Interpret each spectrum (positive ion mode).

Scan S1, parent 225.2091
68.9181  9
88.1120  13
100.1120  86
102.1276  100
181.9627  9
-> Not annotated. The spectrum may be mixed. Elutes at 14.7 min. CE 21.

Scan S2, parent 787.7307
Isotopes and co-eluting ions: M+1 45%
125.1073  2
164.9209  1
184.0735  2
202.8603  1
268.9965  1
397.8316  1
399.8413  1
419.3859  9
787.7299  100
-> [M+Na]+ of C53H96O2; a weak lead is CCCCCCCCCCCCCCCCCCCCCCCCCC(=O)OC1CCC2(C)C(=CCC3C2CCC2(C)C(C(C)CCCC(C)C)CCC32)C1 or something close to it. A better scan would help confirm this. Estimated probability 0.57. Elutes at 14.5 min. CE 21.
Chance of each structure for C53H96O2 [M+Na]+: CCCCCCCCCCCCCCCCCCCCCCCCCC(=O)OC1CCC2(C)C(=CCC3C2CCC2(C)C(C(C)CCCC(C)C)CCC32)C1 57% | other 43%
Peaks: m/z 419.3859 C26H52NaO2+ | m/z 787.7299 C53H96NaO2+ (precursor)

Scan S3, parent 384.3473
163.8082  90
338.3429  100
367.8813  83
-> The ion is C23H46NO3+. Elutes at 14.8 min. CE 21.

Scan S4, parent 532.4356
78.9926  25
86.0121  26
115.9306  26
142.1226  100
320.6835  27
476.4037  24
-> Ranked ion formulas (unconfirmed): C33H58NO4+ (score 0.09, explains 28%). The spectrum may be mixed. Elutes at 14.7 min. CE 21.

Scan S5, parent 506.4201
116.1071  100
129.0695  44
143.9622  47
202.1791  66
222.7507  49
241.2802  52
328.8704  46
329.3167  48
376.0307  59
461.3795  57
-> Best ion formula, uncertain: C31H56NO4+. Much of the strong signal is not assigned to this ion. The spectrum may be mixed. Elutes at 14.7 min. CE 21.

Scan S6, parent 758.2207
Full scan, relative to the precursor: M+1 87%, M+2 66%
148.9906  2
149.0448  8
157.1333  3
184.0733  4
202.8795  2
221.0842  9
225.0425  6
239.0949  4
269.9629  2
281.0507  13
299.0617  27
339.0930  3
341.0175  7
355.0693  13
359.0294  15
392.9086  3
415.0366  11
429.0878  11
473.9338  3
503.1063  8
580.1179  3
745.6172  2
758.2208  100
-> Unassigned. Elutes at 14.4 min. CE 21.

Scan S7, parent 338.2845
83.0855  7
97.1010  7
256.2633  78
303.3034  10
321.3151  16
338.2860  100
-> Unassigned. The spectrum may be mixed. Elutes at 15.0 min. CE 21.

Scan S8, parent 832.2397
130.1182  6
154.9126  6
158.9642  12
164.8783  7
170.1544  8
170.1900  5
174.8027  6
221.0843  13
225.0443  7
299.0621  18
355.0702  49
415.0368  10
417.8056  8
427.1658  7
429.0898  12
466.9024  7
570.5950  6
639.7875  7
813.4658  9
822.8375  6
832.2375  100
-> Reads as siloxane background ion. A better scan would help confirm this. Estimated probability 0.93. Elutes at 14.4 min. CE 21.

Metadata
Organism or sample type: Homo sapiens; human cytomegalovirus
Mass spectrometer: Thermo Orbitrap Exploris 240
Sample metadata: strain: primary human foreskin fibroblasts (HFF); method: positive mode, reversed phase C18; material: cultured primary fibroblast cells; treatment: HCMV infection with phosphonoacetic acid; dose: 100 ug/mL; time: 72 hours post infection
Title: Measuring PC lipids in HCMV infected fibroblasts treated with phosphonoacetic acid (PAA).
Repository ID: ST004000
